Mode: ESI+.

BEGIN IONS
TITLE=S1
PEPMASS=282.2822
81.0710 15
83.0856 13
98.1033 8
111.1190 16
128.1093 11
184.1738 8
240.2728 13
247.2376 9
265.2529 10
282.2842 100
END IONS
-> Precursor loses C2H2O to 240.2728. Fragments with one fitting formula: 81.0710 C6H9+. Elutes at 7.1 min.

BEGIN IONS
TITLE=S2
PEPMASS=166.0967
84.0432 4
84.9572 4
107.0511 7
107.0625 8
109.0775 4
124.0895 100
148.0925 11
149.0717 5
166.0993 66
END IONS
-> Formula candidates: C8H12N3O+, score 0.78. If right, neutral C8H11N3O, [M+H]+. Elutes at 7.1 min.

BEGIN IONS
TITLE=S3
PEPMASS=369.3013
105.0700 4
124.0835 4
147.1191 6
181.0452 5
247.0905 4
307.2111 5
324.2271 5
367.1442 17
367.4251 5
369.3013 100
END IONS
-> Ion formula probably C22H41O4+. This scan alone may not settle the call. Elutes at 7.2 min.

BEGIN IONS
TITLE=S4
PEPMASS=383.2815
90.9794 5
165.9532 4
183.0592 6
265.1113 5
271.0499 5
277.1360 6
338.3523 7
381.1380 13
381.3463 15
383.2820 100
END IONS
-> Ion formula probably C22H39O5+. This scan alone may not settle the call. Elutes at 7.2 min.

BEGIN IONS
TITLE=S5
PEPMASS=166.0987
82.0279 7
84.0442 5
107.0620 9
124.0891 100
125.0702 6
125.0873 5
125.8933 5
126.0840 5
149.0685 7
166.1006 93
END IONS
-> Precursor loses C2H2O to 124.0891. Formula candidates: C8H12N3O+, score 0.69. If right, neutral C8H11N3O, [M+H]+. Assuming C8H12N3O+: fragment formulas: 125.0702 C6H9N2O+, 84.0442 C4H6NO+, 82.0279 C4H4NO+. Elutes at 7.3 min.

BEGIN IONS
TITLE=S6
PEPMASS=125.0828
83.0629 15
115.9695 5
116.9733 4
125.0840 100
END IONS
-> Ion formula probably C5H9N4+. Elutes at 7.4 min.

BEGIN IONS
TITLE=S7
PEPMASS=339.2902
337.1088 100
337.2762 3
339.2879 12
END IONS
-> Ion formula probably C21H39O3+. This scan alone may not settle the call. Much of the strong signal is not assigned to this ion. Elutes at 7.4 min.

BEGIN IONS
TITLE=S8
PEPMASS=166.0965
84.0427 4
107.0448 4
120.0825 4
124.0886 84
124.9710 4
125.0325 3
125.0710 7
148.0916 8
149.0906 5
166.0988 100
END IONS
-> Ion formula probably C8H12N3O+. This scan alone may not settle the call. Elutes at 7.5 min.

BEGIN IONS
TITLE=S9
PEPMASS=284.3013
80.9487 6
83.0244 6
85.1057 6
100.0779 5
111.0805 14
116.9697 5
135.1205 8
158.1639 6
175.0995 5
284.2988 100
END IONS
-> Fragments with one fitting formula: 83.0244 C3H3N2O+. Elutes at 7.6 min.

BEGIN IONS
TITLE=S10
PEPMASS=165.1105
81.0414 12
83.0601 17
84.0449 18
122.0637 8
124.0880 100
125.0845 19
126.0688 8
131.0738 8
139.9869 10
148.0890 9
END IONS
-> Fragments with one fitting formula: 83.0601 C4H7N2+. Elutes at 7.8 min.

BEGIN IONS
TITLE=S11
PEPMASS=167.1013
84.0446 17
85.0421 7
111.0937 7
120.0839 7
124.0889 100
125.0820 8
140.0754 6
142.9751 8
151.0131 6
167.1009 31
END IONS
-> Ion formula probably C8H12N3O+. The selected precursor is its M+1 isotope peak. Elutes at 7.9 min.

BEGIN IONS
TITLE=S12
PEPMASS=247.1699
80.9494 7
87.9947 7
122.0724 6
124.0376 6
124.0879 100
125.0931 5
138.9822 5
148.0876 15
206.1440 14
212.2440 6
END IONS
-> Ion formula probably C16H23O2+. This scan alone may not settle the call. Estimated probability 0.88. Elutes at 8.0 min.

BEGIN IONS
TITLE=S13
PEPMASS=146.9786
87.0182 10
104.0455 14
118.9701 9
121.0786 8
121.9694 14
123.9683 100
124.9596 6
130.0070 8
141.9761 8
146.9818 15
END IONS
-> Likely inorganic or metal-containing ion. Estimated probability 0.80. Elutes at 8.2 min.

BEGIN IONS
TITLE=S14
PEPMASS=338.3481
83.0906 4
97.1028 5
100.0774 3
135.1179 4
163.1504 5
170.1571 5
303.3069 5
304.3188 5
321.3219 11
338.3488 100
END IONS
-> Precursor loses NH3 to 321.3219. Fragments with one fitting formula: 135.1179 C10H15+. Elutes at 8.3 min.

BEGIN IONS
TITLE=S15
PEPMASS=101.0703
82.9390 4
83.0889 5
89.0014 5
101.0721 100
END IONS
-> Ion formula probably C4H9N2O+. This scan alone may not settle the call. Elutes at 8.3 min.

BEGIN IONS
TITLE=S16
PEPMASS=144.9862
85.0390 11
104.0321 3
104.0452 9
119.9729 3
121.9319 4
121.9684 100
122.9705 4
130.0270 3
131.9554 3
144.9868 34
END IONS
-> Likely inorganic or metal-containing ion. Estimated probability 0.80. Elutes at 8.5 min.

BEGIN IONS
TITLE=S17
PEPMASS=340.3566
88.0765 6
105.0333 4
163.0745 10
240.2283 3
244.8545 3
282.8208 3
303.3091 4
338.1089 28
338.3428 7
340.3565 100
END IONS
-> Ion formula probably C22H46NO+. This scan alone may not settle the call. Elutes at 8.5 min.

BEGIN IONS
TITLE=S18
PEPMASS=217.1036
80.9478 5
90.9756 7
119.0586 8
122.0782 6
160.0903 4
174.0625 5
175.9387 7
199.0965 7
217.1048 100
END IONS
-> Likely inorganic or metal-containing ion. This scan alone may not settle the call. Estimated probability 0.66. Elutes at 8.5 min.

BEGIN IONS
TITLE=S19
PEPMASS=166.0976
82.0274 3
104.9921 2
108.0606 2
123.0681 2
123.0911 3 C7H11N2+
124.0870 67 C6H10N3+
125.0820 9
148.0849 3
149.0785 2
166.0970 100 precursor
END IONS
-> Ion formula probably C8H12N3O+. This scan alone may not settle the call. Estimated probability 0.53. Elutes at 8.5 min.

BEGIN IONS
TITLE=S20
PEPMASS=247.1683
80.9459 3
124.0876 100 C6H10N3+
125.0859 10
148.0877 11 C8H10N3+
166.1122 4
189.1141 5 C10H13N4+
190.0884 4
203.1300 4 C11H15N4+
229.0843 6
231.1251 3
END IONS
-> Ion formula probably C12H19N6+. This scan alone may not settle the call. Estimated probability 0.88. Elutes at 8.5 min.

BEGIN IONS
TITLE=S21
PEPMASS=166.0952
81.0435 2
84.0555 1
95.0598 1
107.0595 2
124.0872 62 C6H10N3+
125.0738 12
127.0866 1
148.0827 4
149.0735 3
166.0972 100 precursor
END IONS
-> Ion C8H12N3O+, likely [M+H]+ of C8H11N3O; structure open. Estimated probability 0.88. Elutes at 8.7 min.
Structure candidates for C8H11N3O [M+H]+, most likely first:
  CC(=O)Nc1ccc(C)c(N)n1 (in silico): 0.08
  CC(=O)Nc1cc(C)cc(N)n1 (in silico): 0.04
  CC(=O)Nc1nc(N)ccc1C (in silico): 0.03
  none of these: 0.85

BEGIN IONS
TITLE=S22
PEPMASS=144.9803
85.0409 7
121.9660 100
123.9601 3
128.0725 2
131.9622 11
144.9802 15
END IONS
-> Likely inorganic or metal-containing ion. Estimated probability 0.80. Elutes at 8.7 min.

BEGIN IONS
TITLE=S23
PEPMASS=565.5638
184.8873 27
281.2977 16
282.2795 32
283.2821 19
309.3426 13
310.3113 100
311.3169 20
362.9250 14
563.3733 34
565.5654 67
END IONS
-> Ion formula probably C36H73N2O2+. This scan alone may not settle the call. Elutes at 8.8 min.

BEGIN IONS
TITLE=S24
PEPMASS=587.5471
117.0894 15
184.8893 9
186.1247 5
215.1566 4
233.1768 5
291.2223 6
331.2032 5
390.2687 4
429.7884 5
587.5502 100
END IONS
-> Ion formula probably C36H72N2NaO2+. Another ion of the same compound would help confirm this. Elutes at 8.8 min.

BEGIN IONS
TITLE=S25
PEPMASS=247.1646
124.0864 100 C6H10N3+
125.0910 11
148.0854 6
152.9907 4
165.1142 4 C8H13N4+
191.1101 4
206.1331 4
206.1513 4
207.1536 4
247.1669 20 precursor
END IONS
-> The ion is C12H19N6+. This scan alone may not settle the call. Estimated probability 0.91. Elutes at 8.8 min.

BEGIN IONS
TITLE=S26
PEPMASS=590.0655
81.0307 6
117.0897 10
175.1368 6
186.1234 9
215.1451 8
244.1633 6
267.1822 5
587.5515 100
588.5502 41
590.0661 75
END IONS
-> Likely inorganic or metal-containing ion. Estimated probability 0.80. Elutes at 8.8 min.

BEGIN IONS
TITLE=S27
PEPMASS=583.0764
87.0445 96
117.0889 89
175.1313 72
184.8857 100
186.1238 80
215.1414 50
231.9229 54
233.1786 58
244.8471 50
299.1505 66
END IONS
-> Likely inorganic or metal-containing ion. This scan alone may not settle the call. Estimated probability 0.64. Elutes at 8.8 min.

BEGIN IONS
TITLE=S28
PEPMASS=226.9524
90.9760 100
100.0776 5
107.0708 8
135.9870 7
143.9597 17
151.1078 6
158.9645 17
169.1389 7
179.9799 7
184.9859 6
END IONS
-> Probably not a sample metabolite as such: salt cluster ion, C3HO4F3Na3+. Estimated probability 0.97. Elutes at 8.8 min.

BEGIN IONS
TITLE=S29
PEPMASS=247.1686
80.9447 5
124.0863 100 C6H10N3+
125.0899 7
148.0887 16
165.1147 12 C8H13N4+
166.1220 5
189.1136 13 C10H13N4+
206.1206 4
206.1498 13
247.1674 22 precursor
END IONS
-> Ion formula probably C12H19N6+. This scan alone may not settle the call. Estimated probability 0.83. Elutes at 8.9 min.

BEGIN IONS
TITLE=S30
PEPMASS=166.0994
83.0606 4 C4H7N2+
107.0642 4
123.0751 2
124.0867 70 C6H10N3+
125.0409 3
125.0826 9
140.0820 2
148.0885 5
149.0934 3
166.0975 100 precursor
END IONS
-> Ion C8H12N3O+, likely [M+H]+ of C8H11N3O; structure open. Estimated probability 0.82. Elutes at 8.9 min.
Structure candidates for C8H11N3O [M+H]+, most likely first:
  CC(=O)Nc1ccc(C)c(N)n1 (in silico): 0.08
  N-(2,4-diaminophenyl)acetamide, CC(=O)Nc1ccc(N)cc1N: 0.08
  CC(=O)Nc1nc(N)ccc1C (in silico): 0.04
  CC(=O)Nc1cc(C)cc(N)n1 (in silico): 0.04
  none of these: 0.76

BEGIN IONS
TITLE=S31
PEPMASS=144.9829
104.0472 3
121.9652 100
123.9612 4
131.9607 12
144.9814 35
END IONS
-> Likely inorganic or metal-containing ion. Estimated probability 0.80. Elutes at 9.0 min.

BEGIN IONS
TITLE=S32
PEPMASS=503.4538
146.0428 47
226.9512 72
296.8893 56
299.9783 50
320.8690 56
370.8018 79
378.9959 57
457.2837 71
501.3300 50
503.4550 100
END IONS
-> Ion formula probably C28H55N8+. Much of the strong signal is not assigned to this ion. Elutes at 9.0 min.

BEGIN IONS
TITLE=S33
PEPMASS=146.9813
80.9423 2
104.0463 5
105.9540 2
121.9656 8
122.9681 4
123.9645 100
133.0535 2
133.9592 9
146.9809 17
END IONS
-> Likely inorganic or metal-containing ion. Estimated probability 0.80. Elutes at 9.0 min.

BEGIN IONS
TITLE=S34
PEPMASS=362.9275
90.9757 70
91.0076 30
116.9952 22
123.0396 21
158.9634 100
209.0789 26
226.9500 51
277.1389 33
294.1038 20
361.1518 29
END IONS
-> Likely inorganic or metal-containing ion. This scan alone may not settle the call. Estimated probability 0.74. Elutes at 9.0 min.

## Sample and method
Organism or sample type: Homo sapiens
Instrument: impact
This injection: time: day 0; method: C18 reverse phase, ESI positive, Maxis Impact HD; extract: ethanol-water (9:1); clinical group: healthy; material: feces
Study: Malawi Legume Study
Tags: Stool, metabolomics
Accession: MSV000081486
